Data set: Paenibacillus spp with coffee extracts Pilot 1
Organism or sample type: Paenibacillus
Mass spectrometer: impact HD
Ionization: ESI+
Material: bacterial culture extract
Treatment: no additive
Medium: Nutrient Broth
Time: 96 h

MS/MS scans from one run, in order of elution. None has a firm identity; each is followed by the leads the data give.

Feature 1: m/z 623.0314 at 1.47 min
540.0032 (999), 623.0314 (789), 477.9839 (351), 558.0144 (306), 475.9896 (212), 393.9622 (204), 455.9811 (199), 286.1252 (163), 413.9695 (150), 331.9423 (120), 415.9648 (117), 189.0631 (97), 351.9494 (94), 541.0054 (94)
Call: Unknown.

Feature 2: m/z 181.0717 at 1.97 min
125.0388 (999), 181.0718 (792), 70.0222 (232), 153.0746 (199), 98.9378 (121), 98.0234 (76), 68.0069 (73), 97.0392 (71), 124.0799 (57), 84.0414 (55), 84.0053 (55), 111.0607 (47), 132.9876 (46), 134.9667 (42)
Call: Fragments with one fitting formula: 98.0234 C4H4NO2+, 97.0392 C4H5N2O+.

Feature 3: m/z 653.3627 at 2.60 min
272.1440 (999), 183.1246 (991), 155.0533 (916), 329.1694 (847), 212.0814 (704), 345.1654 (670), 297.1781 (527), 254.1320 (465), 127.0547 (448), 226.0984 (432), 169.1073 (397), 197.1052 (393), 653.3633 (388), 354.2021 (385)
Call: Fragments with one fitting formula: 127.0547 C10H7+.

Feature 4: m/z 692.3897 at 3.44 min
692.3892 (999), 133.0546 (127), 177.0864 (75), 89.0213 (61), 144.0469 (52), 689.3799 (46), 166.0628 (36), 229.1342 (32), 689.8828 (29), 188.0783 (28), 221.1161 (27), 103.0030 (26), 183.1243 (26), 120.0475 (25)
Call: Fragments with one fitting formula: 103.0030 C3H3O4+.

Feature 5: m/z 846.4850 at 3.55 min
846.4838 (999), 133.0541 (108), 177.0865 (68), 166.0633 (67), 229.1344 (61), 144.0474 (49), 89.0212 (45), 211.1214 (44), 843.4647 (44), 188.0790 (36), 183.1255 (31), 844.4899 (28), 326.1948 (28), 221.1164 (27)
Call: Not annotated.

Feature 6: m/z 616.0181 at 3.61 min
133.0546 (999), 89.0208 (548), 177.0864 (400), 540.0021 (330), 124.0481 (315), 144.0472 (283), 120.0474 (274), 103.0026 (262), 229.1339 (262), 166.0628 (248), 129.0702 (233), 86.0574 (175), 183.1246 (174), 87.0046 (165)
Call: Fragments with one fitting formula: 129.0702 C10H9+, 103.0026 C3H3O4+.

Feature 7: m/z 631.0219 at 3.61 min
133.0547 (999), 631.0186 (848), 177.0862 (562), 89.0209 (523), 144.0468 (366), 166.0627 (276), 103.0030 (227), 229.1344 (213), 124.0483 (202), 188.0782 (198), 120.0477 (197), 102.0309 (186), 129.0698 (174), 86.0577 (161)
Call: Fragments with one fitting formula: 129.0698 C10H9+, 103.0030 C3H3O4+.

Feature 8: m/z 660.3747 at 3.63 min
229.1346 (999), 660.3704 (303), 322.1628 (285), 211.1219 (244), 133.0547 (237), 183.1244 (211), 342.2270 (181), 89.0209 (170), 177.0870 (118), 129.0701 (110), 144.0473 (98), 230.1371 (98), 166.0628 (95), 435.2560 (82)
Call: Fragments with one fitting formula: 129.0701 C10H9+.

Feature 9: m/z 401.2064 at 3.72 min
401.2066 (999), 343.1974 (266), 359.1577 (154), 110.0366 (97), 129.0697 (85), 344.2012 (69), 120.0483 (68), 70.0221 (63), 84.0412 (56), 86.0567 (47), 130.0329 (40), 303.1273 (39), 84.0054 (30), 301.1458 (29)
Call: Mass differences fit C3H6 to 359.1577. Fragments with one fitting formula: 129.0697 C10H9+.

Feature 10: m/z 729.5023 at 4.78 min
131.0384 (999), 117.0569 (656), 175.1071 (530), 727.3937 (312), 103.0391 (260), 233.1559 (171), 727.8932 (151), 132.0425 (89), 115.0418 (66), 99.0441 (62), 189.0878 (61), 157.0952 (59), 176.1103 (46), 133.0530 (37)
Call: Fragments with one fitting formula: 103.0391 C4H7O3+, 99.0441 C5H7O2+.
